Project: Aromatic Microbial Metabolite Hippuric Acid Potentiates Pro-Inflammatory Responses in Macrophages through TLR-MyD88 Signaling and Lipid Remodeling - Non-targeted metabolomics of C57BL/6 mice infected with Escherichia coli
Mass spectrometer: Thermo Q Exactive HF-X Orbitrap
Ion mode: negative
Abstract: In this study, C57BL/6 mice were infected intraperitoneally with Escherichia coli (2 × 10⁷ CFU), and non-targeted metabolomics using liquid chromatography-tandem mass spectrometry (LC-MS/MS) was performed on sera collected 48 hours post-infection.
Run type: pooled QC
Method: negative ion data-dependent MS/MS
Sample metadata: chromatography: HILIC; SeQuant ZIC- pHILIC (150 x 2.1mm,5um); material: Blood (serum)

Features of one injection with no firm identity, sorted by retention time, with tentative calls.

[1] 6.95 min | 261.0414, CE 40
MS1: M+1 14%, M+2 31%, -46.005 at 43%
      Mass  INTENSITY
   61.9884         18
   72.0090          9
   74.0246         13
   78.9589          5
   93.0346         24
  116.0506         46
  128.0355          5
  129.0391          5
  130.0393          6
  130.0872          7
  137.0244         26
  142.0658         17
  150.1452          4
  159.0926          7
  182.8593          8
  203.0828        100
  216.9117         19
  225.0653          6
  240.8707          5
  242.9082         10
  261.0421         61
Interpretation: No formula scored well. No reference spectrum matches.

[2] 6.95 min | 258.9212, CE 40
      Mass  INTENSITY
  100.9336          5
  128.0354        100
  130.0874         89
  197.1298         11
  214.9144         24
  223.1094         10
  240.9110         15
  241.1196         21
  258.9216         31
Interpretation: Reads as inorganic or metal-containing ion. A better scan would help confirm this. The spectrum may be mixed.

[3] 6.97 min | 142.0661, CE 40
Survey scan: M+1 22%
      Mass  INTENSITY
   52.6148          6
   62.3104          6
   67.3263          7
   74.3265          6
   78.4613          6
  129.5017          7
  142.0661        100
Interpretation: Best ion formula, uncertain: C10H8N-. Possibly formed in the source.

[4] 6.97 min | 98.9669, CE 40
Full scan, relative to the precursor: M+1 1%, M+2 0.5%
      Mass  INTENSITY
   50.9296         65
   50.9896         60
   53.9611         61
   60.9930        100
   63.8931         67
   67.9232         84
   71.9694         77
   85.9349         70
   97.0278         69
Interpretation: Best ion formula, uncertain: CH2ClO3-. The selected precursor is its M+2 isotope peak.

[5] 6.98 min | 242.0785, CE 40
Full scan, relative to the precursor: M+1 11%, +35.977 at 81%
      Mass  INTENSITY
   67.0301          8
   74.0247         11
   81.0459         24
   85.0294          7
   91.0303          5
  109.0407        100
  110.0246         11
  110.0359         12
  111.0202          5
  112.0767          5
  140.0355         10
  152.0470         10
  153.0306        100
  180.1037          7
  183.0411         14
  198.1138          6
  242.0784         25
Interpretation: Tentatively NCC1OC(c2c[nH]c(=O)[nH]c2=O)C(O)C1O (C9H13N3O5, [M-H]-).
Fragment ions: m/z 242.0784 C9H12N3O5- (precursor); m/z 183.0411 C7H7N2O4- (loss of C2H5NO); m/z 153.0306 C6H5N2O3- (loss of C3H7NO2); m/z 152.0470 C6H6N3O2- (loss of C3H6O3); m/z 140.0355 C6H6NO3-; m/z 112.0767 C6H10NO-; m/z 111.0202 C4H3N2O2-; m/z 110.0359 C4H4N3O-; m/z 110.0246 C5H4NO2-; m/z 109.0407 C5H5N2O-; m/z 91.0303 C5H3N2-; m/z 85.0294 C4H5O2-; m/z 81.0459 C4H5N2-; m/z 74.0247 C2H4NO2-; m/z 67.0301 C3H3N2-
Possible structures for C9H13N3O5 [M-H]- (probability): NCC1OC(c2c[nH]c(=O)[nH]c2=O)C(O)C1O, p=0.54; O=c1[nH]cc(C2NC(CO)C(O)C2O)c(=O)[nH]1, p=0.08; CC(=O)NCC(O)C(O)c1cc(=O)[nH][nH]c1=O, p=0.03; something else, p=0.35

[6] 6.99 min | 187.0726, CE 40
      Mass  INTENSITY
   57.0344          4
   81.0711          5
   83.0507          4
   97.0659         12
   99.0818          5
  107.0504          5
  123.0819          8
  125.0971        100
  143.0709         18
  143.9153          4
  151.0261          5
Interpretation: No formula scored well. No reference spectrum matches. The spectrum may be mixed.

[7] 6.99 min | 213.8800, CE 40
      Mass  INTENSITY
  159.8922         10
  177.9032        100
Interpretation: Reads as inorganic or metal-containing ion.

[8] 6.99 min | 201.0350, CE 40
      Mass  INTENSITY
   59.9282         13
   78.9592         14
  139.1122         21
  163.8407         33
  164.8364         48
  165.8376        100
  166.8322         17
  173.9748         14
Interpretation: Best ion formula, uncertain: C5H12O6P-. The selected precursor is its M+2 isotope peak.

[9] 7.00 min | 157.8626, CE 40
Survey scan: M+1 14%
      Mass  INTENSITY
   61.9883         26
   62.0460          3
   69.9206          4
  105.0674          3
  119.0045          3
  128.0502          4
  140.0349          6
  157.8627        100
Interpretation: No formula scored well. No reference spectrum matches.

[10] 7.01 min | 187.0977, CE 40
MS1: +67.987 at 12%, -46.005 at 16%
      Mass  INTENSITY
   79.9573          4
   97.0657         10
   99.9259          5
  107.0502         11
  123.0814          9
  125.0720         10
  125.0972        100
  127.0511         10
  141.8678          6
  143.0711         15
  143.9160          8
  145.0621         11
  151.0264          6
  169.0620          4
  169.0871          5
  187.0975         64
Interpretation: Best ion formula, uncertain: C9H15O4-. This spectrum alone may not be enough to confirm it.
Fragment ions: m/z 187.0975 C9H15O4- (precursor); m/z 169.0871 C9H13O3- (loss of H2O); m/z 143.0711 C7H11O3- (loss of C2H4O); m/z 125.0972 C8H13O- (loss of CH2O3); m/z 123.0814 C8H11O- (loss of CH2O2 + H2O); m/z 107.0502 C7H7O- (loss of C2H8O3); m/z 97.0657 C6H9O- (loss of C3H6O3)

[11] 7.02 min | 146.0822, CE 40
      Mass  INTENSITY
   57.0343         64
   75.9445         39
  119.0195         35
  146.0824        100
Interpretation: Likely formula C6H13NO3 ([M-H]-, ion C6H12NO3-).

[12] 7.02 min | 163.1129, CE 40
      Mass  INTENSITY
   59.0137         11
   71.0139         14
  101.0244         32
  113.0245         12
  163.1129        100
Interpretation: Best ion formula, uncertain: C11H15O-. The spectrum may be mixed.

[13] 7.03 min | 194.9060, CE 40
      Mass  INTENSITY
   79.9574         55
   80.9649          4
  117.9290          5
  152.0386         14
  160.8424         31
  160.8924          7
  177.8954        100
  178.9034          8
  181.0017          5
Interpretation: Reads as inorganic or metal-containing ion.

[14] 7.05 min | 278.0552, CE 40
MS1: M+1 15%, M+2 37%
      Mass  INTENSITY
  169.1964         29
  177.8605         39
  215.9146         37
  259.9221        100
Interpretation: Reads as inorganic or metal-containing ion.

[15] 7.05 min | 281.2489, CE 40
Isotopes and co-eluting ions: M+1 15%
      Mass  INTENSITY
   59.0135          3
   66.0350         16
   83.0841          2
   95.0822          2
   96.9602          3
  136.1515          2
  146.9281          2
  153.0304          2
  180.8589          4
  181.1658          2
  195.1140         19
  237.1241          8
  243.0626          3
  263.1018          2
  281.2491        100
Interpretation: Best ion formula, uncertain: C18H33O2-. A better scan would help confirm this.
